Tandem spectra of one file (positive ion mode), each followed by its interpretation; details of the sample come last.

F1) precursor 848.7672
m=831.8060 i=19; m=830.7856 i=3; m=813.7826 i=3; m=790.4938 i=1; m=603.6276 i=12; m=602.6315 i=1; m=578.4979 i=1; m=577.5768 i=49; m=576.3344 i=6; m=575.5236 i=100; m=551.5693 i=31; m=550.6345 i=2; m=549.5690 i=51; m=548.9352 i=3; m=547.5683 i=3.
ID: Best ion formula, uncertain: C53H102NO6+. RT 76.3 min.
Peak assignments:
  575.5236 C34H71O6+

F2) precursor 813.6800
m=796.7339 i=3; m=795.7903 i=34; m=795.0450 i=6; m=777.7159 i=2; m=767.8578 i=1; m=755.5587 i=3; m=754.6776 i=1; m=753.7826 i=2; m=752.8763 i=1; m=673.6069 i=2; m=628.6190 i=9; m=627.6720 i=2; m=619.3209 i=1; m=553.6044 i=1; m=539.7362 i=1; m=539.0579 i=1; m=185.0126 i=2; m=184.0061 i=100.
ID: Best ion formula, uncertain: C47H94N2O6P+. This scan alone may not settle the call. RT 76.3 min.

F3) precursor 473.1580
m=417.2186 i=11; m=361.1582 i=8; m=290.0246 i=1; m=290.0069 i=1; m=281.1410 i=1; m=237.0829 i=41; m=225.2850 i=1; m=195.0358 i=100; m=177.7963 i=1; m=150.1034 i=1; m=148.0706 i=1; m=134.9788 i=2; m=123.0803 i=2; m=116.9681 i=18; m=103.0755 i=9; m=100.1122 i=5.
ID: Low-mass fragments fit 103.0755 C5H11O2+, 100.1122 C6H14N+. Formula: undetermined. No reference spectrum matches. RT 76.5 min.

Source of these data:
Sample origin: Mus musculus
Instrument: LTQ Orbitrap Velos
Preparation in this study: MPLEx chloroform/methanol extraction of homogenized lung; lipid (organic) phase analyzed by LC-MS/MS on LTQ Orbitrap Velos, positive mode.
Time: 2 days
Method: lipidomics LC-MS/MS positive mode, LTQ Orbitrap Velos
Material: lung
Data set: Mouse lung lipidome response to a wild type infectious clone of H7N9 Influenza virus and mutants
Tags: omics, lipidomics, H7N9
MassIVE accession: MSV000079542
